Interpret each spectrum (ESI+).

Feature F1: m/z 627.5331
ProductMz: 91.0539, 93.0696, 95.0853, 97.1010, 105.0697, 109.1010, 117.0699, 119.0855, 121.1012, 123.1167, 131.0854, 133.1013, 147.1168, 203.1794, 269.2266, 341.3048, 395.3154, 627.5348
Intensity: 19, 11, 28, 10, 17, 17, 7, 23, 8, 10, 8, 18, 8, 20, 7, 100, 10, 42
ion: C7H7+, C7H9+, C7H11+, C7H13+, C8H9+, C8H13+, C9H9+, C9H11+, C9H13+, C9H15+, C10H11+, C10H13+, C11H15+, C15H23+, C20H29+, C21H41O3+, C24H43O4+, C41H71O4+ precursor
-> Ion formula probably C41H71O4+. Elutes at 17.0 min.

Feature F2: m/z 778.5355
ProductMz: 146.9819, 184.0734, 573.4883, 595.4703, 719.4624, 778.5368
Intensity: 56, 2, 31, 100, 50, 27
ion: C2H5NaO4P+, -, C37H65O4+, -, C39H69NaO8P+ (C3H9N lost), C42H78NNaO8P+ precursor
-> Ion formula probably C42H78NNaO8P+. Likely class: Glycerophospholipids. Confidence 0.51. Elutes at 17.4 min.

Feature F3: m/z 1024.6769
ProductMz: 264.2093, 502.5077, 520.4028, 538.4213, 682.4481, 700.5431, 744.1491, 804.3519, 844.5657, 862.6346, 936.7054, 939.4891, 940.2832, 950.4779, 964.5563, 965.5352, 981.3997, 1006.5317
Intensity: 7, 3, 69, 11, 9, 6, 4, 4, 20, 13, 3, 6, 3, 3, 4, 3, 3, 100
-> Ion formula probably C52H98NO18+. A better scan would help confirm this. Some main peaks are unassigned, so the spectrum may be mixed. Elutes at 17.7 min.

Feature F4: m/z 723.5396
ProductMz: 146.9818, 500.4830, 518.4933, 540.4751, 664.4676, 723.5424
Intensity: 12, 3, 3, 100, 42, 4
ion: C2H5NaO4P+, -, -, -, C36H68NNaO6P+ (C3H9N lost), C39H77N2NaO6P+ precursor
-> A weak lead: SM 34:2;O2, C39H77N2O6P, [M+Na]+. Confidence 0.55. Elutes at 16.5 min.

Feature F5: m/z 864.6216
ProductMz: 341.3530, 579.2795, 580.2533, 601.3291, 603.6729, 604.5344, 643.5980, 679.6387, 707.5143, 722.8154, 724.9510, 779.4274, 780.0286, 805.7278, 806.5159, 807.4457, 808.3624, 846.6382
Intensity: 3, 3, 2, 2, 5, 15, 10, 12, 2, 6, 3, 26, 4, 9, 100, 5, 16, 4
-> Ion formula probably C46H90NO11S+. A better scan would help confirm this. Some main peaks are unassigned, so the spectrum may be mixed. Elutes at 17.3 min.

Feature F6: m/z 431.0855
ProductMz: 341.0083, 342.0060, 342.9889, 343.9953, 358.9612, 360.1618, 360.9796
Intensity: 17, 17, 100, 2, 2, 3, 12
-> Reads as inorganic or metal-containing ion. A better scan would help confirm this. Confidence 0.78. Elutes at 16.3 min.

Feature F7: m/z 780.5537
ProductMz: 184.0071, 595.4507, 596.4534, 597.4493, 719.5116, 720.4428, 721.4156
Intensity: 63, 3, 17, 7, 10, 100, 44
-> Ion formula probably C44H79NO8P+. A better scan would help confirm this. Some main peaks are unassigned, so the spectrum may be mixed. Elutes at 17.7 min.

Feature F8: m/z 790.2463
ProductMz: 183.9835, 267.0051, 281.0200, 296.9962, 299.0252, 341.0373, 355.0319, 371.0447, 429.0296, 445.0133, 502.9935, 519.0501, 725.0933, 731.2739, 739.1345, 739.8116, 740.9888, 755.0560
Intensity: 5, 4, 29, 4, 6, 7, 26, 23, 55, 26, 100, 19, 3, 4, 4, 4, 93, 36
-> Reads as siloxane background ion. A better scan would help confirm this. Confidence 0.93. Elutes at 17.0 min.

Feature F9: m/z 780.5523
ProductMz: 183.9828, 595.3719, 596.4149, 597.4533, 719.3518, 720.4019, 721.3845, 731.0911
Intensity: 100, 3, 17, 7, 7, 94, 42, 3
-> Composition C44H79NO8P+; not identified further. A better scan would help confirm this. Some main peaks are unassigned, so the spectrum may be mixed. Elutes at 17.1 min.

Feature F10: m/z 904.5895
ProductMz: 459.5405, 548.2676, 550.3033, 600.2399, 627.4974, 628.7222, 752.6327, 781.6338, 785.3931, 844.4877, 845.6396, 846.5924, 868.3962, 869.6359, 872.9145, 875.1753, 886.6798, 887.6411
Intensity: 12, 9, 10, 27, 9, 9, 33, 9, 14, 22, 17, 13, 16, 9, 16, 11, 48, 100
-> Ion formula probably C47H87NO13P+. Some main peaks are unassigned, so the spectrum may be mixed. Elutes at 16.9 min.

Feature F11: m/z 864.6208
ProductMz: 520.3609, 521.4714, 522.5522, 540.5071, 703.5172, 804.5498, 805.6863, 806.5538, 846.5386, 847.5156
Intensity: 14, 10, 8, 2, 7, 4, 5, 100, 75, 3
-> Ion formula probably C46H88NO13+. The selected precursor is its M+2 isotope peak. Elutes at 18.3 min.

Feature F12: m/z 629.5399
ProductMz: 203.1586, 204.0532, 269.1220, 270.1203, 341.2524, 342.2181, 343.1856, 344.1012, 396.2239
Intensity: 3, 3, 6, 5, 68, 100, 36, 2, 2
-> Ion formula probably C41H71O4+. The selected precursor is its M+2 isotope peak. Elutes at 17.0 min.

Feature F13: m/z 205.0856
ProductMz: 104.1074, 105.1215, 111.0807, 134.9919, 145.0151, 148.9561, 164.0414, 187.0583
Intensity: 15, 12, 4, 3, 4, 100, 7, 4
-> Ion formula probably C12H13O3+. A better scan would help confirm this. Some main peaks are unassigned, so the spectrum may be mixed. Elutes at 16.7 min.

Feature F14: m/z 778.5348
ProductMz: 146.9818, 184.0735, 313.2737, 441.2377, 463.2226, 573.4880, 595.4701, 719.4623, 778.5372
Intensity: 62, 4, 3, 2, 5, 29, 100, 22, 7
ion: C2H5NaO4P+, -, -, -, C23H37NaO6P+, C37H65O4+, -, C39H69NaO8P+ (C3H9N lost), C42H78NNaO8P+ precursor
-> Ion formula probably C42H78NNaO8P+. Likely class: Glycerophospholipids. Confidence 0.51. Elutes at 17.9 min.

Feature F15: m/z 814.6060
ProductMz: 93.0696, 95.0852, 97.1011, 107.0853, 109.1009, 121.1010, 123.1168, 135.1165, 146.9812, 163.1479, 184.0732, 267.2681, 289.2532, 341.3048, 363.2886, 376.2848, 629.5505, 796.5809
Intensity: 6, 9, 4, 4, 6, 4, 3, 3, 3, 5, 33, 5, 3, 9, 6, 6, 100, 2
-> Low-mass fragments fit 163.1479 C12H19+, 109.1009 C8H13+, 95.0852 C7H11+, 93.0696 C7H9+. No formula scored well. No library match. Elutes at 17.9 min.

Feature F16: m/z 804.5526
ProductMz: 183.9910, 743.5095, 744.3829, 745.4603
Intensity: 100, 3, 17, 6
ion: C7H5O4P+•, -, -, -
-> Ion formula probably C46H79NO8P+. A better scan would help confirm this. Confidence 0.71. Elutes at 16.3 min.

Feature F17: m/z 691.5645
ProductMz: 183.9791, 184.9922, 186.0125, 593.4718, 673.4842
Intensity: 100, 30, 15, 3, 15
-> Reads as inorganic or metal-containing ion. A better scan would help confirm this. Confidence 0.75. Elutes at 17.2 min.

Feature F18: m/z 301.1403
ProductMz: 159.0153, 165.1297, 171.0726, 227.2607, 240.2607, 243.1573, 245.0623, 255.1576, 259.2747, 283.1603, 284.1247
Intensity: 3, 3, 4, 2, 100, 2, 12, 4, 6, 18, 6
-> Ion formula probably C16H22NaO4+. A better scan would help confirm this. Elutes at 16.6 min.

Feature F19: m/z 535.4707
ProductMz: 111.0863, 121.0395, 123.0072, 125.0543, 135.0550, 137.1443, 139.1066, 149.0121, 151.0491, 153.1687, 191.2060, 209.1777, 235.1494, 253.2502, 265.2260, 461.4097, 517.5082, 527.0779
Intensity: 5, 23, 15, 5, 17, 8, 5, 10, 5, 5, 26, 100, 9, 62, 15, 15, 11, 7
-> Composition C34H63O4+; not identified further. A better scan would help confirm this. Elutes at 18.0 min.

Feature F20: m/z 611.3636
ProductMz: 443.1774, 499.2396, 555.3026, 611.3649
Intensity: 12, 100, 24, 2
ion: C28H28O3P+, C32H36O3P+, C36H44O3P+ (C4H8 lost), C40H52O3P+ precursor
-> Ion formula probably C40H52O3P+. Likely class: Benzene and substituted derivatives. Confidence 0.66. Elutes at 16.4 min.
Ranked candidates for C40H51O3P [M+H]+: CC(C)(C)c1ccc(OP(Oc2ccc(-c3ccccc3)cc2)Oc2ccc(C(C)(C)C)cc2C(C)(C)C)c(C(C)(C)C)c1 (in silico) 0.10 | something else 0.90

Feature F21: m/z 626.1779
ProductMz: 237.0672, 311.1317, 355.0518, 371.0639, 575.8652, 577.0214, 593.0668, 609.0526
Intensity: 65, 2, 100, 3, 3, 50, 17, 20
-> Reads as siloxane background ion. A better scan would help confirm this. Confidence 0.93. Elutes at 17.8 min.

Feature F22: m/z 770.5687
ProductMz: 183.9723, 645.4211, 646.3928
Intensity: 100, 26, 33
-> Ion formula probably C43H81NO8P+. Some main peaks are unassigned, so the spectrum may be mixed. Elutes at 18.1 min.

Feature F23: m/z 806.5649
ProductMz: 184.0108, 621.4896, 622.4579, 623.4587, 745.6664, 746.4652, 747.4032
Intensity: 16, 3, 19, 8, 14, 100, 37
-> Ion formula probably C46H81NO8P+. A better scan would help confirm this. Some main peaks are unassigned, so the spectrum may be mixed. Elutes at 17.6 min.

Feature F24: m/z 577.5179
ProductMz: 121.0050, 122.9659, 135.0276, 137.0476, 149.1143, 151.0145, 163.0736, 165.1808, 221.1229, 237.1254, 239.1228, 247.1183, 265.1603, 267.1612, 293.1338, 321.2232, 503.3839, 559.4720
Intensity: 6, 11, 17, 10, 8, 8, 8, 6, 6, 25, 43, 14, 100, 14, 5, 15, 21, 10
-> Ion formula probably C37H69O4+. A better scan would help confirm this. Elutes at 16.8 min.

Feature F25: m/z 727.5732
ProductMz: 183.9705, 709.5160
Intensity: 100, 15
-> Ion formula probably C41H80N2O6P+. A better scan would help confirm this. Some main peaks are unassigned, so the spectrum may be mixed. Elutes at 17.1 min.

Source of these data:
Sample origin: Homo sapiens
Instrument: LTQ Velos ETD
Clinical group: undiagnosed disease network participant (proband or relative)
Method: LC-MS/MS lipidomics positive mode
Material: blood plasma
Data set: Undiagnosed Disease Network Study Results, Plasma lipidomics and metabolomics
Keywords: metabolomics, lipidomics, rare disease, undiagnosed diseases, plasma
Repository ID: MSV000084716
